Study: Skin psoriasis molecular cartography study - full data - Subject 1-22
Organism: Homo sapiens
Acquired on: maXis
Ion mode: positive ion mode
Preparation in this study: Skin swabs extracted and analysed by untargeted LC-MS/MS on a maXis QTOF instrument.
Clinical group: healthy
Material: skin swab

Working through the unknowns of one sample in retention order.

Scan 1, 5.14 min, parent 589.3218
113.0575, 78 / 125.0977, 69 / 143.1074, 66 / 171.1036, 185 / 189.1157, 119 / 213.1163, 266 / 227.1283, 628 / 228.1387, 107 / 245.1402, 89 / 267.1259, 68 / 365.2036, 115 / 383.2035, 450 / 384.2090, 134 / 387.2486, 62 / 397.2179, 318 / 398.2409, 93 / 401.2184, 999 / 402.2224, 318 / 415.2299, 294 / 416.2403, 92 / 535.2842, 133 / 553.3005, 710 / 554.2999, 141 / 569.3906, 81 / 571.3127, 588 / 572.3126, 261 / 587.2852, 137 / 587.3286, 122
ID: Tentative composition C29H49O12+.
Fragment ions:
  m/z 571.3127 C29H47O11+ loss of H2O
  m/z 553.3005 C29H45O10+ loss of 2 H2O
  m/z 415.2299 C21H35O8+
  m/z 401.2184 C20H33O8+
  m/z 383.2035 C20H31O7+
  m/z 227.1283 C12H19O4+
  m/z 143.1074 C8H15O2+

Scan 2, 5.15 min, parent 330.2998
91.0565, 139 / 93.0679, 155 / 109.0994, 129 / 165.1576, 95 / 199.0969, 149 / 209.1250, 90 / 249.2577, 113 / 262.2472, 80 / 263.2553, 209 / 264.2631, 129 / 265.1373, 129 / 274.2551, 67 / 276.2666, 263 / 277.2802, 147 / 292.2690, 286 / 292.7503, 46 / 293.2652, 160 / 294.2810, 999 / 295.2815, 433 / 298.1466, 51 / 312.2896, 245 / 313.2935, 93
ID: Composition C19H40NO3+; not identified further. A better scan would help confirm this. Some main peaks are unassigned, so the spectrum may be mixed.

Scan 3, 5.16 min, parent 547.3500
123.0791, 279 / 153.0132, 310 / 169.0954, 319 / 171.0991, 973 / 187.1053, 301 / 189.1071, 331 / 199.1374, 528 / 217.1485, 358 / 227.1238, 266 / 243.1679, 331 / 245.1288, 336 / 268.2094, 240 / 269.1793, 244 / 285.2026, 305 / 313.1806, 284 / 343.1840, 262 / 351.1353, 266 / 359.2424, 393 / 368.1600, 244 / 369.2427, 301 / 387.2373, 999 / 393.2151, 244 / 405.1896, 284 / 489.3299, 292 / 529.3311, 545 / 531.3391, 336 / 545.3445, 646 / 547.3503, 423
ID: Tentative composition C28H51O10+. A better scan would help confirm this. Some main peaks are unassigned, so the spectrum may be mixed.

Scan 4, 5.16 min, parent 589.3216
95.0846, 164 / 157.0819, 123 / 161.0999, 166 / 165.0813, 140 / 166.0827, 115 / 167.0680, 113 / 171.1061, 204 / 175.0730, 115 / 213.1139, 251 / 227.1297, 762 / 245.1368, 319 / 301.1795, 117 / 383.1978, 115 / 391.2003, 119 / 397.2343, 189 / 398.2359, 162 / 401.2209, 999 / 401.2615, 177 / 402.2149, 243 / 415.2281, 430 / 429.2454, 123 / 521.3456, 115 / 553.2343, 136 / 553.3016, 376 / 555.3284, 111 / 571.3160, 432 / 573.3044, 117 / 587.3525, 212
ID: Composition C29H49O12+; not identified further. A better scan would help confirm this.

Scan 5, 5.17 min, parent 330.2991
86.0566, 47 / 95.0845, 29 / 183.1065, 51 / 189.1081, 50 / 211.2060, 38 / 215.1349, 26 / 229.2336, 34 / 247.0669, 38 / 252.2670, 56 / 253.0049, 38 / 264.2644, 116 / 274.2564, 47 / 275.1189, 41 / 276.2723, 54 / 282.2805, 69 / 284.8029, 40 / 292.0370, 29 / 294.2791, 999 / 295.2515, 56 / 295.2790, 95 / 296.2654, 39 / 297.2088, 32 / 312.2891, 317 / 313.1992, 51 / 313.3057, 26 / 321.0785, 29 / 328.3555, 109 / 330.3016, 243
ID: Composition C19H40NO3+; not identified further. A better scan would help confirm this. Confidence 0.94.
Fragment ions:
  m/z 330.3016 C19H40NO3+ (precursor)
  m/z 312.2891 C19H38NO2+ loss of H2O
  m/z 294.2791 C19H36NO+ loss of 2 H2O
  m/z 282.2805 C18H36NO+ loss of CH4O2
  m/z 252.2670 C17H34N+ loss of C2H6O3

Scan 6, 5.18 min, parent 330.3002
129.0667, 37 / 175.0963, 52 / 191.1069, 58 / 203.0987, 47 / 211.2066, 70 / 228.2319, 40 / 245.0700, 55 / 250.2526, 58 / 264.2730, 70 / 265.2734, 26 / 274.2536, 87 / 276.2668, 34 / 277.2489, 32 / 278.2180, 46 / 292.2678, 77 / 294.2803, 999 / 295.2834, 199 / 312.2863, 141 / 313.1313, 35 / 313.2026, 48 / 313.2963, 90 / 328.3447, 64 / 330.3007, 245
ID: Composition C19H40NO3+; not identified further. A better scan would help confirm this. Confidence 0.94.
Fragment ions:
  m/z 330.3007 C19H40NO3+ (precursor)
  m/z 294.2803 C19H36NO+ loss of 2 H2O
  m/z 250.2526 C17H32N+ loss of C2H8O3
  m/z 211.2066 C14H27O+

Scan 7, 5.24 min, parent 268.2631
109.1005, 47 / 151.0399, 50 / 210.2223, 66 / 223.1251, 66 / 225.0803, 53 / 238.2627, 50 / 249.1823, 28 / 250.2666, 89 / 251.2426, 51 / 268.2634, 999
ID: Composition C17H34NO+; not identified further. A better scan would help confirm this.

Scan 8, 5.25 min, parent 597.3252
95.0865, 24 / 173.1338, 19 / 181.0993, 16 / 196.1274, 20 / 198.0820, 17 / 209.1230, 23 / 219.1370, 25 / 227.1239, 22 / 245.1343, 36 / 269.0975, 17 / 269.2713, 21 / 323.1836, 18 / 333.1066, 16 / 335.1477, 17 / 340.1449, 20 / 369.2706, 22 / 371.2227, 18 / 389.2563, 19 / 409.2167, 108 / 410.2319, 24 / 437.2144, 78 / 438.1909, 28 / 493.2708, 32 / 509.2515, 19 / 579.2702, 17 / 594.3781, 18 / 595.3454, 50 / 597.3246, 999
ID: C29H50NaO11+; most likely C29H50O11 as [M+Na]+. No structure assigned. A better scan would help confirm this. Confidence 0.75.
Fragment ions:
  m/z 597.3246 C29H50NaO11+ (precursor)
  m/z 437.2144 C21H34NaO8+
  m/z 410.2319 C22H34O7+•
  m/z 409.2167 C20H34NaO7+
  m/z 335.1477 C16H24NaO6+
  m/z 245.1343 C10H22NaO5+
  m/z 227.1239 C10H20NaO4+
  m/z 95.0865 C7H11+

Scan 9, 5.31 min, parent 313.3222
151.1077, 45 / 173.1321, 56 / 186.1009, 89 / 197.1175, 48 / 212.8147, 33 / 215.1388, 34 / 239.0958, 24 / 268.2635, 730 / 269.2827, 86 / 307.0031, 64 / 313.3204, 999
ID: Tentative composition C19H41N2O+. Confidence 0.51.
Fragment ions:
  m/z 313.3204 C19H41N2O+ (precursor)
  m/z 269.2827 C18H37O+ loss of CH4N2
  m/z 268.2635 C17H34NO+ loss of C2H7N
Chance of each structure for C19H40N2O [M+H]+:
  N-[3-(dimethylamino)propyl]tetradecanamide, CCCCCCCCCCCCCC(=O)NCCCN(C)C: 0.46
  none of these: 0.54

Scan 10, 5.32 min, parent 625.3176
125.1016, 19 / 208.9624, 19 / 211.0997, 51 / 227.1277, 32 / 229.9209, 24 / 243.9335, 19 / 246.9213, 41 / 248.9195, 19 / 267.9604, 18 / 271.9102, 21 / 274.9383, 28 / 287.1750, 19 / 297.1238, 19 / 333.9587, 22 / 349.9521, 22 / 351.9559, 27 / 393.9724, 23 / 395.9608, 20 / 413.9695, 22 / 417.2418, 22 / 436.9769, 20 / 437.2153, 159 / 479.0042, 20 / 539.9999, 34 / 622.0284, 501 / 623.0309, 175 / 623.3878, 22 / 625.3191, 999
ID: Tentative composition C30H50NaO12+. A better scan would help confirm this.

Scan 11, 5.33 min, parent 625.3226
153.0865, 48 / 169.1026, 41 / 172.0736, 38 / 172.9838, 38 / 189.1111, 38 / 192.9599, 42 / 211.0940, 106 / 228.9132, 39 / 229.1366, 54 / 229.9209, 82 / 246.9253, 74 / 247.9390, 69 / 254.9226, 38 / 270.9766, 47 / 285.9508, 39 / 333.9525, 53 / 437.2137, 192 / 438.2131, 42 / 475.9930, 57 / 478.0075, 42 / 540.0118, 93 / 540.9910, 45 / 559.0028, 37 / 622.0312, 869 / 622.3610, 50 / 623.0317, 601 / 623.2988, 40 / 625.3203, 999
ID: Tentative composition C30H50NaO12+. A better scan would help confirm this. Some main peaks are unassigned, so the spectrum may be mixed.

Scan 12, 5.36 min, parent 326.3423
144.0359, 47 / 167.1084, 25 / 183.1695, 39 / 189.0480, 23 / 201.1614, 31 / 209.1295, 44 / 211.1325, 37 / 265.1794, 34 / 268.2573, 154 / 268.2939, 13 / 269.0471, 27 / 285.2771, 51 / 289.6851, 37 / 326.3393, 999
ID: Tentative composition C21H44NO+. A better scan would help confirm this.

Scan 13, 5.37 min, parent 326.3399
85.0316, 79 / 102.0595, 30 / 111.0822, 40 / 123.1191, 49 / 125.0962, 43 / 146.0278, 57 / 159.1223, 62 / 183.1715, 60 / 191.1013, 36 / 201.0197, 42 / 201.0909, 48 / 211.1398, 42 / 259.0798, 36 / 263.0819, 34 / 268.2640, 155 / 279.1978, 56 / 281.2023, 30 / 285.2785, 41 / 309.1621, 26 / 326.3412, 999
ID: Tentative composition C21H44NO+. A better scan would help confirm this.

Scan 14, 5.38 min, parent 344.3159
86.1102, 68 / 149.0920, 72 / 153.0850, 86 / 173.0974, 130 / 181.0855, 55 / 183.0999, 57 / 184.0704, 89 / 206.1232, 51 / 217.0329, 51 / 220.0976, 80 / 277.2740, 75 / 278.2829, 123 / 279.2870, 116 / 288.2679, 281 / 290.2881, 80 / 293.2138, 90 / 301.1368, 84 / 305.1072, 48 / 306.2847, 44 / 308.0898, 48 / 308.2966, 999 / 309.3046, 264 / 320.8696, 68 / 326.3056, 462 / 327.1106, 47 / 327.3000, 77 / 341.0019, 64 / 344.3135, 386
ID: C20H42NO3+; most likely C20H41NO3 as [M+H]+. No structure assigned. Confidence 0.73.
Fragment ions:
  m/z 344.3135 C20H42NO3+ (precursor)
  m/z 326.3056 C20H40NO2+ loss of H2O
  m/z 308.2966 C20H38NO+ loss of 2 H2O
  m/z 278.2829 C19H36N+ loss of CH6O3

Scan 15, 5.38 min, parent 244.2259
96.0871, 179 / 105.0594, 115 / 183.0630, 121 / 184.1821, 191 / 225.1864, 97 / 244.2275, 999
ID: Tentative composition C14H30NO2+.

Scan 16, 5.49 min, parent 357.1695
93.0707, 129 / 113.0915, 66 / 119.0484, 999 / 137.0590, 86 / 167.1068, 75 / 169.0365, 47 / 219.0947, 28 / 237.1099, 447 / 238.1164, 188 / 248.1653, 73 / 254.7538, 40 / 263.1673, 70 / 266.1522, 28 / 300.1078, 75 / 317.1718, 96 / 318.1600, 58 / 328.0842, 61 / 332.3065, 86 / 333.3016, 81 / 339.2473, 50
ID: Tentative composition C21H25O5+. A better scan would help confirm this. Confidence 0.78.
Fragment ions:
  m/z 167.1068 C10H15O2+
  m/z 137.0590 C8H9O2+
  m/z 119.0484 C8H7O+
  m/z 93.0707 C7H9+

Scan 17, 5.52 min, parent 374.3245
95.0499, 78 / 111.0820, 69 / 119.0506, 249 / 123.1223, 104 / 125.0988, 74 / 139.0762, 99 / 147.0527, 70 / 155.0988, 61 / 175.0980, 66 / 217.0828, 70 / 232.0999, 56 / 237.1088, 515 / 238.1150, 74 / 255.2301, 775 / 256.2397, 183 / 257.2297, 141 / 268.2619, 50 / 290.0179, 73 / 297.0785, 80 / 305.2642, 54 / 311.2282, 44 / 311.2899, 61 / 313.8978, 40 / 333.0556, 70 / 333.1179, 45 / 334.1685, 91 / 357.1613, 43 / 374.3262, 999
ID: Tentative composition C21H44NO4+. A better scan would help confirm this.

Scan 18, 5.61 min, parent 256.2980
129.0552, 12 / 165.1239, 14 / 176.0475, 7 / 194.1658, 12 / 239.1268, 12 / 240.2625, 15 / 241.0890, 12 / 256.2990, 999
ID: Composition C17H38N+; not identified further. A better scan would help confirm this.

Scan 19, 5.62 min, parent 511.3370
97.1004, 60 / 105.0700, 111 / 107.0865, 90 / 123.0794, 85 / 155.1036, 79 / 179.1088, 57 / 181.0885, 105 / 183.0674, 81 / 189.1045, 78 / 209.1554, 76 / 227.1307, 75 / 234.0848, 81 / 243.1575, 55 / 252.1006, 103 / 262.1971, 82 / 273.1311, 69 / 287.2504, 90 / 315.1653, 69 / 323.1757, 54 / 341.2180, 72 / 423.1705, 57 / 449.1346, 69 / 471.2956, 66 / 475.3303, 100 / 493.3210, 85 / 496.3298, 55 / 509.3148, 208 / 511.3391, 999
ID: Low-mass fragments fit 107.0865 C8H11+, 105.0700 C8H9+, 97.1004 C7H13+. Formula: undetermined. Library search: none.
